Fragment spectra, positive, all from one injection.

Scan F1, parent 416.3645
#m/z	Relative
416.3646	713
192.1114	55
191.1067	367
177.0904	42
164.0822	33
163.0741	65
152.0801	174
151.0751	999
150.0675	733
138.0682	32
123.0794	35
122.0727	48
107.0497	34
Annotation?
Tentative formulas, best first: C24H51NO2P+ (score 0.15, explains 63%). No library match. Retention 10.8 min.

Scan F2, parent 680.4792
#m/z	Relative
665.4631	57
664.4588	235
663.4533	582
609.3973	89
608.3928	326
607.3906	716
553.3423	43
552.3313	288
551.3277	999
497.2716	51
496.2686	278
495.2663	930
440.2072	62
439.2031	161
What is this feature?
Likely Tris(2,4-di-tert-butylphenyl)phosphate, CC(C)(C)c1ccc(OP(=O)(Oc2ccc(C(C)(C)C)cc2C(C)(C)C)Oc2ccc(C(C)(C)C)cc2C(C)(C)C)c(C(C)(C)C)c1 (C42H63O4P, [M+NH4]+). Class: Organic phosphoric acids and derivatives. (p = 0.80). Retention 11.9 min.
Structure candidates for C42H63O4P [M+NH4]+, most likely first: Tris(2,4-di-tert-butylphenyl)phosphate, CC(C)(C)c1ccc(OP(=O)(Oc2ccc(C(C)(C)C)cc2C(C)(C)C)Oc2ccc(C(C)(C)C)cc2C(C)(C)C)c(C(C)(C)C)c1, p=0.80; none of these, p=0.20
Peak assignments: 663.4533: C42H64O4P+ (NH3 lost); 607.3906: C38H56O4P+ (C4H11N lost); 553.3423: C34H50O4P+; 551.3277: C34H48O4P+; 495.2663: C30H40O4P+; 439.2031: C26H32O4P+

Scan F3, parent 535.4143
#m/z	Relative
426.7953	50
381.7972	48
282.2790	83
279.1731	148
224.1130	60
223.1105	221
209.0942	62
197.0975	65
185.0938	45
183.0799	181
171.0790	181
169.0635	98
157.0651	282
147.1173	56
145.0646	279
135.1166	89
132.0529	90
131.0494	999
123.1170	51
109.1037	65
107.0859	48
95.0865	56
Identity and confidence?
Ion formula probably C36H55O3+. This ion alone may not settle the call. (p = 0.74). Retention 11.1 min.
Peak assignments: 183.0799: C13H11O+; 157.0651: C11H9O+; 147.1173: C11H15+; 145.0646: C10H9O+; 135.1166: C10H15+; 131.0494: C9H7O+; 123.1170: C9H15+; 107.0859: C8H11+; 95.0865: C7H11+

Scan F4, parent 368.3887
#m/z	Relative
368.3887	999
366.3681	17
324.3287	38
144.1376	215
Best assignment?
Ion formula C24H50NO+; adduct and structure open. (p = 1.00). Retention 10.4 min.
Structure candidates, most likely first: cethexonium, CCCCCCCCCCCCCCCC[N+](C)(C)C1CCCCC1O as [M]+, p=0.30; N-hexadecyloctanamide, CCCCCCCCCCCCCCCCNC(=O)CCCCCCC as [M+H]+, p=0.03; none of these, p=0.67
Peak assignments: 368.3887: C24H50NO+ precursor; 144.1376: C8H18NO+

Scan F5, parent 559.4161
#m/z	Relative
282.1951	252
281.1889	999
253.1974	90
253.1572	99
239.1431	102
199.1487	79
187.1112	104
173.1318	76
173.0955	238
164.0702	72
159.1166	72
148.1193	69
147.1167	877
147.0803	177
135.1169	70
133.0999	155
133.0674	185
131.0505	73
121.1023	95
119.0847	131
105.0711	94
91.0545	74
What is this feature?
Low-mass fragments fit 159.1166 C12H15+, 147.1167 C11H15+, 135.1169 C10H15+, 91.0545 C7H7+. Formula: undetermined. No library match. Retention 10.5 min.

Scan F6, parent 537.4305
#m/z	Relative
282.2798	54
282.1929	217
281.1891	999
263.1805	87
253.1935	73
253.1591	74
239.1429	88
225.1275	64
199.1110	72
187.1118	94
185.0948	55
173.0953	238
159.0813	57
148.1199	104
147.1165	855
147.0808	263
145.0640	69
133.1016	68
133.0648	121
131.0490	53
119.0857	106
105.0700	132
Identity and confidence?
Ion formula probably C36H57O3+. This ion alone may not settle the call. (p = 0.79). Retention 11.2 min.
Peak assignments: 281.1891: C20H25O+; 263.1805: C20H23+; 253.1591: C18H21O+; 239.1429: C17H19O+; 225.1275: C16H17O+; 199.1110: C14H15O+; 187.1118: C13H15O+; 173.0953: C12H13O+; 159.0813: C11H11O+; 147.1165: C11H15+; 147.0808: C10H11O+; 145.0640: C10H9O+; 133.1016: C10H13+; 133.0648: C9H9O+; 131.0490: C9H7O+; 119.0857: C9H11+; 105.0700: C8H9+

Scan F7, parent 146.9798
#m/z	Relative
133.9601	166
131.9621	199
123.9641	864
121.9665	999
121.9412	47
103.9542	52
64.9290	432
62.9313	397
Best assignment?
Reads as inorganic or metal-containing ion. (p = 0.80). Retention 13.1 min.

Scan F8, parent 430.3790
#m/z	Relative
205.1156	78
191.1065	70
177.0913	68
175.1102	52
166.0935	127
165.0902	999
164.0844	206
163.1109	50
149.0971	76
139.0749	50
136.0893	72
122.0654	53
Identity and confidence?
Tentative formulas, best first: C27H48N3O+ (score 0.09, explains 36%). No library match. Retention 11.2 min.

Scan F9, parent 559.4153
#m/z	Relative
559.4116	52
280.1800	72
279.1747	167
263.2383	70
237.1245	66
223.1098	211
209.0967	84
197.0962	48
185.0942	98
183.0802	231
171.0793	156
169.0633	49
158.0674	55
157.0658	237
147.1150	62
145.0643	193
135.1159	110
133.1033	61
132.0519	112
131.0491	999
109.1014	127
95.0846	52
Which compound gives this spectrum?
Ion formula probably C38H55O3+. This ion alone may not settle the call. (p = 0.78). Retention 10.8 min.
Peak assignments: 559.4116: C38H55O3+ precursor; 279.1747: C20H23O+; 209.0967: C15H13O+; 197.0962: C14H13O+; 183.0802: C13H11O+; 157.0658: C11H9O+; 145.0643: C10H9O+; 131.0491: C9H7O+; 109.1014: C8H13+; 95.0846: C7H11+

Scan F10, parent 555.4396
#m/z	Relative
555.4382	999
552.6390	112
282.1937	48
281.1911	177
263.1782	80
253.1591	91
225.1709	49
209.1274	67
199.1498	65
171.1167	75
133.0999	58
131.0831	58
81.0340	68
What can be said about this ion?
Ion formula probably C36H59O4+. Retention 11.2 min.

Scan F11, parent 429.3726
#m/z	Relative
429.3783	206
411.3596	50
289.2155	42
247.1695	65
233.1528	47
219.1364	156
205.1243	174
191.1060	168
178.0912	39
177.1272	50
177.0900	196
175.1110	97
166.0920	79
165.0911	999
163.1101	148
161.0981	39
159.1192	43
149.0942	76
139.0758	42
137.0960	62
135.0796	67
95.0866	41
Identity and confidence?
Ion formula C29H49O2+; adduct and structure open. Class: Prenol lipids. A better scan would help confirm this. (p = 0.94). Retention 10.7 min.
Structure candidates for C29H48O2 [M+H]+, most likely first: C=C(C)CCCC(C)CCCC(C)CCCC1(C)CCc2c(C)c(O)c(C)c(C)c2O1, p=0.30; C=C(C)C(CCC(C)CCCC(C)C)CCC1(C)CCc2c(C)c(O)c(C)c(C)c2O1, p=0.03; none of these, p=0.67
Peak assignments: 289.2155: C19H29O2+; 247.1695: C16H23O2+; 233.1528: C15H21O2+; 191.1060: C12H15O2+; 177.1272: C12H17O+; 175.1110: C12H15O+; 165.0911: C10H13O2+; 139.0758: C8H11O2+; 137.0960: C9H13O+; 135.0796: C9H11O+

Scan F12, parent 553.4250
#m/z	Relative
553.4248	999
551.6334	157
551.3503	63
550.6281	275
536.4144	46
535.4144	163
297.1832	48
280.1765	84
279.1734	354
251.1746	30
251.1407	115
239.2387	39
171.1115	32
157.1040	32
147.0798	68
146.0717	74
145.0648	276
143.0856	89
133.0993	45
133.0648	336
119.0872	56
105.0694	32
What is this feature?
Ion formula probably C36H57O4+. (p = 0.76). Retention 11.1 min.
Peak assignments: 553.4248: C36H57O4+ precursor; 535.4144: C36H55O3+ (H2O lost); 279.1734: C20H23O+; 147.0798: C10H11O+; 145.0648: C10H9O+; 143.0856: C11H11+; 133.0648: C9H9O+; 105.0694: C8H9+

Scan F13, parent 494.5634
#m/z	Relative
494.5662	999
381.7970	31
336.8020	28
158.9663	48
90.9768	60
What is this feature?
Reads as inorganic or metal-containing ion. (p = 0.65). Retention 13.1 min.

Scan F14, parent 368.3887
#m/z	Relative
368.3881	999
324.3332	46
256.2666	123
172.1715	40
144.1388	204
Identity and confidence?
[M+H]+ of C24H49NO; a weak lead is N-octylhexadecanamide, CCCCCCCCCCCCCCCC(=O)NCCCCCCCC or something close to it. Retention 10.3 min.

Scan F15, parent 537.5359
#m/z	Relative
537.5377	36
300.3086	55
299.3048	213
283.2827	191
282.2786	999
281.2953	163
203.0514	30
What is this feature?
[M+H]+ of C34H68N2O2; a weak lead is N-[2-(hexadecanoylamino)ethyl]hexadecanamide, CCCCCCCCCCCCCCCC(=O)NCCNC(=O)CCCCCCCCCCCCCCC or something close to it. Class: Fatty Acyls. (p = 0.68). Retention 12.0 min.
Structure candidates for C34H68N2O2 [M+H]+, most likely first: N-[2-(hexadecanoylamino)ethyl]hexadecanamide, CCCCCCCCCCCCCCCC(=O)NCCNC(=O)CCCCCCCCCCCCCCC, p=0.68; none of these, p=0.32
Peak assignments: 537.5377: C34H69N2O2+ precursor; 299.3048: C18H39N2O+; 282.2786: C18H36NO+; 281.2953: C18H37N2+

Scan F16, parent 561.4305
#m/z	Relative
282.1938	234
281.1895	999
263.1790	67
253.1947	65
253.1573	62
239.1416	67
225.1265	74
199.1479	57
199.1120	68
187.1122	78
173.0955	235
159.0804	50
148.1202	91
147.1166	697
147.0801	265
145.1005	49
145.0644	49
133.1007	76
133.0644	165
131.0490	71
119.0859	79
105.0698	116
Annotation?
Low-mass fragments fit 147.1166 C11H15+, 133.1007 C10H13+, 119.0859 C9H11+, 105.0698 C8H9+. Formula: undetermined. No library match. Retention 10.8 min.

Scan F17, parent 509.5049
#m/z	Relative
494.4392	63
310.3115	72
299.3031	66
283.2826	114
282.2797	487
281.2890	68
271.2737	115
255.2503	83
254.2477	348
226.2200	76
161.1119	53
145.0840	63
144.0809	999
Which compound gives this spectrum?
Ion formula probably C32H65N2O2+. A better scan would help confirm this. Retention 11.2 min.

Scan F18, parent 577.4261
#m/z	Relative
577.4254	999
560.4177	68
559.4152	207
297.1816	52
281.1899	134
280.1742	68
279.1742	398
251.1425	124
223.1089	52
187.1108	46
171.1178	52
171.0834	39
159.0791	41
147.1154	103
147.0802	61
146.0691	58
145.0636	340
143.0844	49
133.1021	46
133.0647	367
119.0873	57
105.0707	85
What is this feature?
Ion formula probably C38H57O4+. (p = 0.87). Retention 10.8 min.
Peak assignments: 577.4254: C38H57O4+ precursor; 559.4152: C38H55O3+ (H2O lost); 281.1899: C20H25O+; 279.1742: C20H23O+; 251.1425: C18H19O+; 171.1178: C13H15+; 147.0802: C10H11O+; 133.1021: C10H13+; 133.0647: C9H9O+; 105.0707: C8H9+

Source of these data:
Source given for the study: food metagenome
Mass spectrometer: maXis
Material: AA Kenyan coffee beans raw
Extract: ethanol
Method: dilution 1x
Study: GFOP - Food - Plate16 fruit/veg
